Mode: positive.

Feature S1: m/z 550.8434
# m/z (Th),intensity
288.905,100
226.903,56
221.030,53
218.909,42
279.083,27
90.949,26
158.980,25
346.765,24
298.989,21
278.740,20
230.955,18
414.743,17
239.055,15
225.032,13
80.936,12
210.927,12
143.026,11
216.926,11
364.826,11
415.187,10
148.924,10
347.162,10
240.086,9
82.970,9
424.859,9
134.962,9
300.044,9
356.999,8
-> Reads as inorganic or metal-containing ion. Retention 6.5 min.

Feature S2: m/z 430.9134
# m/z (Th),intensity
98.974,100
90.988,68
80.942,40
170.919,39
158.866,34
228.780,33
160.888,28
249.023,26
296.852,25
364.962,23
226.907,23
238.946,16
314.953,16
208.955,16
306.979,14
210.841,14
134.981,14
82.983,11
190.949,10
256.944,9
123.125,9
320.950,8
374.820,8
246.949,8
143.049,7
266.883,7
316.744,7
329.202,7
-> Reads as inorganic or metal-containing ion. Retention 6.5 min.

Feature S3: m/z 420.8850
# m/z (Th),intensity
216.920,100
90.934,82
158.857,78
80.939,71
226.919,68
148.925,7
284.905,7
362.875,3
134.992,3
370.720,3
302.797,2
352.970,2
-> Reads as inorganic or metal-containing ion. Retention 6.5 min.

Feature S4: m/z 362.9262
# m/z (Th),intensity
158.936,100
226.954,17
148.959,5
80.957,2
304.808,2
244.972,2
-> Reads as inorganic or metal-containing ion. Retention 6.5 min.

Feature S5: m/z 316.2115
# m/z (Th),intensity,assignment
217.093,100,
216.122,57,C10H18NO4+ (loss of C6H12O)
102.086,38,
175.990,21,
177.064,19,
103.097,19,
159.022,15,
249.005,14,
191.002,12,
124.097,11,
160.009,9,
85.102,8,
61.989,5,
115.034,5,
81.020,4,
185.133,4,
261.140,4,
56.936,3,
184.083,3,
128.078,2,
129.024,2,
116.107,2,
-> Tentatively COC(=O)CCC(=O)OCCN1C(C)(C)CC(O)CC1(C)C or a related isomer (C16H29NO5, [M+H]+). This scan alone may not settle the call. Retention 6.5 min.
Structure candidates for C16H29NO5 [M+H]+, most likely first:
- 0.27 COC(=O)CCC(=O)OCCN1C(C)(C)CC(O)CC1(C)C
- 0.10 C=C(CC(=O)OC)OOCCN1C(C)(C)CC(O)CC1(C)C
- 0.04 COC(=O)CCC(=O)OCCN1C(C)(C)CCC(O)C1(C)C
- 0.59 not listed

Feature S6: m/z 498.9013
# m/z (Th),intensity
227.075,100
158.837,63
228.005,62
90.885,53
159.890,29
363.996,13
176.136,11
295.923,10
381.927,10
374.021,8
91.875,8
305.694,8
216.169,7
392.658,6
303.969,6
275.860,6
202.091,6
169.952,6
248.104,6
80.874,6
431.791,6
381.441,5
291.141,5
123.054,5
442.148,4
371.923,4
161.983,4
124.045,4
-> Reads as inorganic or metal-containing ion. This scan alone may not settle the call. Retention 6.5 min.

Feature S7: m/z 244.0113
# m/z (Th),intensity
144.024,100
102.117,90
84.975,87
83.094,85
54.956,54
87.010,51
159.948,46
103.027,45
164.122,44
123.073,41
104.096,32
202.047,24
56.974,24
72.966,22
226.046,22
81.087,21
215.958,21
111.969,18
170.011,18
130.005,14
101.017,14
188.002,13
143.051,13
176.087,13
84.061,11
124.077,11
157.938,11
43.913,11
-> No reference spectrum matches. No formula scored well. Precursor loses C2H2O3 to 170.011, C5H8O4 to 111.969. Retention 6.5 min.

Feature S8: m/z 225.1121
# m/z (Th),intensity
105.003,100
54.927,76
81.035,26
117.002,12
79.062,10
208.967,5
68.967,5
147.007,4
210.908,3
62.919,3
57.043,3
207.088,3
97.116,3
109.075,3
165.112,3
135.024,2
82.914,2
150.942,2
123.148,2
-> The ion is C12H17O4+. This scan alone may not settle the call. Retention 6.5 min.

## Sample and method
Organism: Homo sapiens
Instrument: Orbitrap Eclipse
Method: MS/MS in quadrupole linear ion trap
Material: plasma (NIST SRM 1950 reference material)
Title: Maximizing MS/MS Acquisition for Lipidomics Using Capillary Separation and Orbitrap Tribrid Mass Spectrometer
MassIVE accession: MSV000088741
